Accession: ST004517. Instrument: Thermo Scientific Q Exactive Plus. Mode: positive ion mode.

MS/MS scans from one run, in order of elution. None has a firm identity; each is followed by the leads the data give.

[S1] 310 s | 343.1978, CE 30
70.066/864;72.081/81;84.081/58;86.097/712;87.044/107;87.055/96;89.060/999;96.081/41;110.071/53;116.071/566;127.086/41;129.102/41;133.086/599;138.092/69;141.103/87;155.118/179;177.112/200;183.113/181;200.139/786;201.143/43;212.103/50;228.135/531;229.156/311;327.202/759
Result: C15H27N4O5+; most likely C15H26N4O5 as [M+H]+. No structure assigned. Confidence 0.70.
Assigned peaks: m/z 229.156 C11H21N2O3+ | m/z 228.135 C10H18N3O3+ | m/z 212.103 C9H14N3O3+ | m/z 200.139 C9H18N3O2+ | m/z 183.113 C9H15N2O2+ | m/z 177.112 C8H17O4+ | m/z 155.118 C8H15N2O+ | m/z 141.103 C7H13N2O+ | m/z 138.092 C8H12NO+ | m/z 129.102 C6H13N2O+ | m/z 127.086 C6H11N2O+ | m/z 116.071 C5H10NO2+ | m/z 110.071 C5H8N3+ | m/z 96.081 C6H10N+ | m/z 89.060 C4H9O2+ | m/z 87.055 C3H7N2O+ | m/z 87.044 C4H7O2+ | m/z 86.097 C5H12N+ | m/z 84.081 C5H10N+ | m/z 72.081 C4H10N+ | m/z 70.066 C4H8N+

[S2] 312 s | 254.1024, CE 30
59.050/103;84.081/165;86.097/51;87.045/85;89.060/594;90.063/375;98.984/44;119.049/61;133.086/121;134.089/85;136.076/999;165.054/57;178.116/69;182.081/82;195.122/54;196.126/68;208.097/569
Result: Likely N-Lactoyl-tyrosine (N-Lac-Tyr), CC(O)C(=O)NC(Cc1ccc(O)cc1)C(=O)O or a close isomer (C12H15NO5, [M+H]+). Confidence 0.77. The spectrum may be mixed.
Assigned peaks: m/z 208.097 C11H14NO3+ loss of CH2O2 | m/z 182.081 C9H12NO3+ loss of C3H4O2 | m/z 165.054 C9H9O3+ loss of C3H7NO2 | m/z 136.076 C8H10NO+ | m/z 119.049 C8H7O+ | m/z 89.060 C4H9O2+ | m/z 87.045 C4H7O2+ | m/z 86.097 C5H12N+ | m/z 84.081 C5H10N+ | m/z 59.050 C3H7O+
Chance of each structure for C12H15NO5 [M+H]+: N-Lactoyl-tyrosine (N-Lac-Tyr), CC(O)C(=O)NC(Cc1ccc(O)cc1)C(=O)O 0.50 | none of these 0.50

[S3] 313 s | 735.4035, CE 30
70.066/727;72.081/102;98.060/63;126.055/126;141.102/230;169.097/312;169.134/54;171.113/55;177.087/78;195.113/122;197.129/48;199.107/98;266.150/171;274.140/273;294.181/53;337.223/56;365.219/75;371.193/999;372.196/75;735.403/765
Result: Tentative composition C34H55N8O10+. Confidence 0.78.
Assigned peaks: m/z 735.403 C34H55N8O10+ precursor | m/z 294.181 C15H24N3O3+ | m/z 266.150 C13H20N3O3+ | m/z 199.107 C9H15N2O3+ | m/z 197.129 C10H17N2O2+ | m/z 195.113 C10H15N2O2+ | m/z 177.087 C6H13N2O4+ | m/z 171.113 C8H15N2O2+ | m/z 169.134 C9H17N2O+ | m/z 169.097 C8H13N2O2+ | m/z 141.102 C7H13N2O+ | m/z 126.055 C6H8NO2+ | m/z 98.060 C5H8NO+ | m/z 72.081 C4H10N+ | m/z 70.066 C4H8N+

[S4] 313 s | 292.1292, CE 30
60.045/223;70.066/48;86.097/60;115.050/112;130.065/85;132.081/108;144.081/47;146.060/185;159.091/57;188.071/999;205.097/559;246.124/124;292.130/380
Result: Likely NC(CO)C(=O)NC(Cc1c[nH]c2ccccc12)C(=O)O or a close isomer (C14H17N3O4, [M+H]+). Confidence 0.74.
Assigned peaks: m/z 292.130 C14H18N3O4+ precursor | m/z 246.124 C13H16N3O2+ loss of CH2O2 | m/z 205.097 C11H13N2O2+ loss of C3H5NO2 | m/z 188.071 C11H10NO2+ | m/z 159.091 C10H11N2+ | m/z 146.060 C9H8NO+ | m/z 144.081 C10H10N+ | m/z 132.081 C9H10N+ | m/z 130.065 C9H8N+ | m/z 115.050 C4H7N2O2+ | m/z 86.097 C5H12N+ | m/z 70.066 C4H8N+ | m/z 60.045 C2H6NO+
Chance of each structure for C14H17N3O4 [M+H]+: NC(CO)C(=O)NC(Cc1c[nH]c2ccccc12)C(=O)O 0.74 | none of these 0.26

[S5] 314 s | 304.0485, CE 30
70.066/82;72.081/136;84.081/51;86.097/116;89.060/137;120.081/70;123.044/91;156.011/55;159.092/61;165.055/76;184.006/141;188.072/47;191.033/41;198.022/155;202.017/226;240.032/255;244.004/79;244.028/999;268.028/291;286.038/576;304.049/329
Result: C11H14NO7S+; most likely C11H13NO7S as [M+H]+. No structure assigned. Confidence 0.73.
Assigned peaks: m/z 304.049 C11H14NO7S+ precursor | m/z 286.038 C11H12NO6S+ loss of H2O | m/z 268.028 C11H10NO5S+ loss of 2 H2O | m/z 244.028 C9H10NO5S+ loss of C2H4O2 | m/z 240.032 C10H10NO4S+ loss of CH2O2 + H2O | m/z 202.017 C7H8NO4S+ | m/z 198.022 C8H8NO3S+ | m/z 184.006 C7H6NO3S+ | m/z 165.055 C9H9O3+ | m/z 156.011 C6H6NO2S+ | m/z 123.044 C7H7O2+ | m/z 120.081 C8H10N+ | m/z 89.060 C4H9O2+ | m/z 84.081 C5H10N+ | m/z 72.081 C4H10N+ | m/z 70.066 C4H8N+

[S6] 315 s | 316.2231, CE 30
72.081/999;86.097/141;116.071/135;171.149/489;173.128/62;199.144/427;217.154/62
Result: Likely CC(C)C(N)C(=O)NC(C(=O)NC(C(=O)O)C(C)C)C(C)C or a close isomer (C15H29N3O4, [M+H]+). Class: Polypeptides. Confidence 0.71.
Assigned peaks: m/z 217.154 C10H21N2O3+ loss of C5H9NO | m/z 199.144 C10H19N2O2+ | m/z 173.128 C8H17N2O2+ | m/z 171.149 C9H19N2O+ | m/z 116.071 C5H10NO2+ | m/z 86.097 C5H12N+ | m/z 72.081 C4H10N+
Chance of each structure for C15H29N3O4 [M+H]+: CC(C)C(N)C(=O)NC(C(=O)NC(C(=O)O)C(C)C)C(C)C 0.71 | none of these 0.29

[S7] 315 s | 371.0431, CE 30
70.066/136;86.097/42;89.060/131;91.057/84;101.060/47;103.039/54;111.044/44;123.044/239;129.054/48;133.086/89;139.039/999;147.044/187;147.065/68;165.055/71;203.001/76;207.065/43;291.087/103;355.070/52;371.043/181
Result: Mass differences fit SO3 to 291.087. Small ions: 139.039 C7H7O3+, 123.044 C7H7O2+, 103.039 C4H7O3+, 89.060 C4H9O2+, 70.066 C4H8N+. No confident formula. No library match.

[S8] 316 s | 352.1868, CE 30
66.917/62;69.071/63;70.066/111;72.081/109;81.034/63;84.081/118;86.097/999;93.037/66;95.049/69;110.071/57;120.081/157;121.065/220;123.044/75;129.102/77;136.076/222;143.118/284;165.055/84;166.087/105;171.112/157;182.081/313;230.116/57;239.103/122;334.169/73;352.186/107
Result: Tentatively Gly-Ile-Tyr, CCC(C)C(NC(=O)CN)C(=O)NC(Cc1ccc(O)cc1)C(=O)O or a related isomer (C17H25N3O5, [M+H]+). Confidence 0.51.
Assigned peaks: m/z 352.186 C17H26N3O5+ precursor | m/z 239.103 C11H15N2O4+ | m/z 182.081 C9H12NO3+ | m/z 171.112 C8H15N2O2+ | m/z 166.087 C9H12NO2+ | m/z 165.055 C9H9O3+ | m/z 143.118 C7H15N2O+ | m/z 136.076 C8H10NO+ | m/z 129.102 C6H13N2O+ | m/z 123.044 C7H7O2+ | m/z 121.065 C8H9O+ | m/z 120.081 C8H10N+ | m/z 110.071 C5H8N3+ | m/z 95.049 C6H7O+ | m/z 86.097 C5H12N+ | m/z 84.081 C5H10N+ | m/z 81.034 C5H5O+ | m/z 72.081 C4H10N+ | m/z 70.066 C4H8N+ | m/z 69.071 C5H9+
Chance of each structure for C17H25N3O5 [M+H]+: Gly-Ile-Tyr, CCC(C)C(NC(=O)CN)C(=O)NC(Cc1ccc(O)cc1)C(=O)O 0.10 | Gly-Leu-Tyr, CC(C)CC(NC(=O)CN)C(=O)NC(Cc1ccc(O)cc1)C(=O)O 0.08 | Leu-Gly-Tyr, CC(C)CC(N)C(=O)NCC(=O)NC(Cc1ccc(O)cc1)C(=O)O 0.06 | Ile-Gly-Tyr, CCC(C)C(N)C(=O)NCC(=O)NC(Cc1ccc(O)cc1)C(=O)O 0.04 | none of these 0.72

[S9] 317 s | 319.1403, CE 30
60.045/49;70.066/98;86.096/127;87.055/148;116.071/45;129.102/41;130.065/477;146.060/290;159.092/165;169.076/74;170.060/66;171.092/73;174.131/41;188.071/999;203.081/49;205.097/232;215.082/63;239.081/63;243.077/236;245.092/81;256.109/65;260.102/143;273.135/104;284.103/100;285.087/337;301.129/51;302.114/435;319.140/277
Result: Likely Asn-Trp, NC(=O)CC(N)C(=O)NC(Cc1c[nH]c2ccccc12)C(=O)O or a close isomer (C15H18N4O4, [M+H]+). Confidence 0.73.
Assigned peaks: m/z 319.140 C15H19N4O4+ precursor | m/z 302.114 C15H16N3O4+ loss of NH3 | m/z 301.129 C15H17N4O3+ loss of H2O | m/z 284.103 C15H14N3O3+ loss of H2O + NH3 | m/z 273.135 C14H17N4O2+ loss of CH2O2 | m/z 260.102 C13H14N3O3+ loss of C2H5NO | m/z 256.109 C14H14N3O2+ loss of CH5NO2 | m/z 245.092 C13H13N2O3+ loss of C2H6N2O | m/z 243.077 C13H11N2O3+ loss of C2H8N2O | m/z 239.081 C14H11N2O2+ loss of CH8N2O2 | m/z 215.082 C12H11N2O2+ | m/z 205.097 C11H13N2O2+ | m/z 203.081 C11H11N2O2+ | m/z 188.071 C11H10NO2+ | m/z 171.092 C11H11N2+ | m/z 170.060 C11H8NO+ | m/z 169.076 C11H9N2+ | m/z 159.092 C10H11N2+ | m/z 146.060 C9H8NO+ | m/z 130.065 C9H8N+ | m/z 129.102 C6H13N2O+ | m/z 116.071 C5H10NO2+ | m/z 87.055 C3H7N2O+ | m/z 86.096 C5H12N+ | m/z 70.066 C4H8N+ | m/z 60.045 C2H6NO+
Chance of each structure for C15H18N4O4 [M+H]+: Asn-Trp, NC(=O)CC(N)C(=O)NC(Cc1c[nH]c2ccccc12)C(=O)O 0.73 | none of these 0.27

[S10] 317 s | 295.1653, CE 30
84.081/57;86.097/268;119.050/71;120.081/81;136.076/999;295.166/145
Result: Likely Ile-Tyr, CCC(C)C(N)C(=O)NC(Cc1ccc(O)cc1)C(=O)O or a close isomer (C15H22N2O4, [M+H]+). Confidence 0.73.
Assigned peaks: m/z 295.166 C15H23N2O4+ precursor | m/z 136.076 C8H10NO+ | m/z 120.081 C8H10N+ | m/z 119.050 C8H7O+ | m/z 86.097 C5H12N+ | m/z 84.081 C5H10N+
Chance of each structure for C15H22N2O4 [M+H]+: H-Leu-Tyr-OH, CC(C)CC(N)C(=O)NC(Cc1ccc(O)cc1)C(=O)O 0.30 | Ile-Tyr, CCC(C)C(N)C(=O)NC(Cc1ccc(O)cc1)C(=O)O 0.06 | H-Tyr-Leu-OH, CC(C)CC(NC(=O)C(N)Cc1ccc(O)cc1)C(=O)O 0.06 | none of these 0.58

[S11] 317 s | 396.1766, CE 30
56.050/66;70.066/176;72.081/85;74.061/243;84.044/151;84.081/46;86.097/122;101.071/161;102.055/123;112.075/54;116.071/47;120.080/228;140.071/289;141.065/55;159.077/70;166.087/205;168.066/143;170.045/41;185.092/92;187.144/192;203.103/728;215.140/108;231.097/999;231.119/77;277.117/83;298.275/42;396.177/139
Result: Tentatively Thr-Glu-Phe, CC(O)C(N)C(=O)NC(CCC(=O)O)C(=O)NC(Cc1ccccc1)C(=O)O or a related isomer (C18H25N3O7, [M+H]+). Class: Carboxylic acids and derivatives. Confidence 0.66.
Assigned peaks: m/z 396.177 C18H26N3O7+ precursor | m/z 231.097 C9H15N2O5+ | m/z 215.140 C10H19N2O3+ | m/z 203.103 C8H15N2O4+ | m/z 187.144 C9H19N2O2+ | m/z 185.092 C8H13N2O3+ | m/z 170.045 C7H8NO4+ | m/z 168.066 C8H10NO3+ | m/z 166.087 C9H12NO2+ | m/z 159.077 C6H11N2O3+ | m/z 141.065 C6H9N2O2+ | m/z 140.071 C7H10NO2+ | m/z 120.080 C8H10N+ | m/z 116.071 C5H10NO2+ | m/z 112.075 C6H10NO+ | m/z 102.055 C4H8NO2+ | m/z 101.071 C4H9N2O+ | m/z 86.097 C5H12N+ | m/z 84.081 C5H10N+ | m/z 84.044 C4H6NO+ | m/z 74.061 C3H8NO+ | m/z 72.081 C4H10N+ | m/z 70.066 C4H8N+ | m/z 56.050 C3H6N+
Chance of each structure for C18H25N3O7 [M+H]+: Thr-Glu-Phe, CC(O)C(N)C(=O)NC(CCC(=O)O)C(=O)NC(Cc1ccccc1)C(=O)O 0.66 | Glu-Thr-Phe, CC(O)C(NC(=O)C(N)CCC(=O)O)C(=O)NC(Cc1ccccc1)C(=O)O 0.07 | none of these 0.27

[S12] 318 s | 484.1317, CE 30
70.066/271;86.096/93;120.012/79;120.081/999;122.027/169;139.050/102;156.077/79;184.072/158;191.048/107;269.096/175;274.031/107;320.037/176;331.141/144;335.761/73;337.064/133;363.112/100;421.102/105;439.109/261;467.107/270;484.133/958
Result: Mass differences fit CH3NO to 439.109. Small ions: 156.077 C6H10N3O2+, 139.050 C6H7N2O2+, 120.081 C8H10N+, 86.096 C5H12N+, 70.066 C4H8N+. Tentative formulas, best first: C19H26N5O6S2+ (92% of fragment height). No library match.

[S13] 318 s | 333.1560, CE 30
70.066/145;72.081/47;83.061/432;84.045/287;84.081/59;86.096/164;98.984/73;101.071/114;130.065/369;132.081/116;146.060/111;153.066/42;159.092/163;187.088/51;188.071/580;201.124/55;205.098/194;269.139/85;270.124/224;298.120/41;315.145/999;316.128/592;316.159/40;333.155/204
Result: Tentatively Glutaminyl-tryptophan, NC(=O)CCC(N)C(=O)NC(Cc1c[nH]c2ccccc12)C(=O)O or a related isomer (C16H20N4O4, [M+H]+). Confidence 0.64.
Assigned peaks: m/z 333.155 C16H21N4O4+ precursor | m/z 316.128 C16H18N3O4+ loss of NH3 | m/z 315.145 C16H19N4O3+ loss of H2O | m/z 298.120 C16H16N3O3+ loss of H2O + NH3 | m/z 270.124 C15H16N3O2+ loss of CH5NO2 | m/z 269.139 C15H17N4O+ loss of CH2O2 + H2O | m/z 205.098 C11H13N2O2+ | m/z 201.124 C9H17N2O3+ | m/z 188.071 C11H10NO2+ | m/z 187.088 C11H11N2O+ | m/z 159.092 C10H11N2+ | m/z 153.066 C7H9N2O2+ | m/z 146.060 C9H8NO+ | m/z 132.081 C9H10N+ | m/z 130.065 C9H8N+ | m/z 101.071 C4H9N2O+ | m/z 86.096 C5H12N+ | m/z 84.081 C5H10N+ | m/z 84.045 C4H6NO+ | m/z 83.061 C4H7N2+ | m/z 72.081 C4H10N+ | m/z 70.066 C4H8N+
Chance of each structure for C16H20N4O4 [M+H]+: Glutaminyl-tryptophan, NC(=O)CCC(N)C(=O)NC(Cc1c[nH]c2ccccc12)C(=O)O 0.64 | NC(=O)C(N)CCC(=O)NC(Cc1c[nH]c2ccccc12)C(=O)O 0.04 | none of these 0.32

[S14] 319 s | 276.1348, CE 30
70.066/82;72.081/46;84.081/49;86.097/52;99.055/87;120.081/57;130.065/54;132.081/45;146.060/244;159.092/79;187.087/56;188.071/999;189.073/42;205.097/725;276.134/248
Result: Likely Alanyl-tryptophan, CC(N)C(=O)NC(Cc1c[nH]c2ccccc12)C(=O)O or a close isomer (C14H17N3O3, [M+H]+). Confidence 0.73.
Assigned peaks: m/z 276.134 C14H18N3O3+ precursor | m/z 205.097 C11H13N2O2+ loss of C3H5NO | m/z 188.071 C11H10NO2+ loss of C3H8N2O | m/z 187.087 C11H11N2O+ loss of C3H7NO2 | m/z 159.092 C10H11N2+ | m/z 146.060 C9H8NO+ | m/z 132.081 C9H10N+ | m/z 130.065 C9H8N+ | m/z 120.081 C8H10N+ | m/z 99.055 C4H7N2O+ | m/z 86.097 C5H12N+ | m/z 84.081 C5H10N+ | m/z 72.081 C4H10N+ | m/z 70.066 C4H8N+
Chance of each structure for C14H17N3O3 [M+H]+: Alanyl-tryptophan, CC(N)C(=O)NC(Cc1c[nH]c2ccccc12)C(=O)O 0.73 | none of these 0.27

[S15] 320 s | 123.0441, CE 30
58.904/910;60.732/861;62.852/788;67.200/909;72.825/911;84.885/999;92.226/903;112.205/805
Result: The ion is C7H7O2+. Possibly formed in the source. Much of the strong signal is not assigned to this ion.

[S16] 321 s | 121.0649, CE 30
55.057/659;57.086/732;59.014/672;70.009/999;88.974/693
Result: Tentative composition C8H9O+. Much of the strong signal is not assigned to this ion. The spectrum may be mixed.
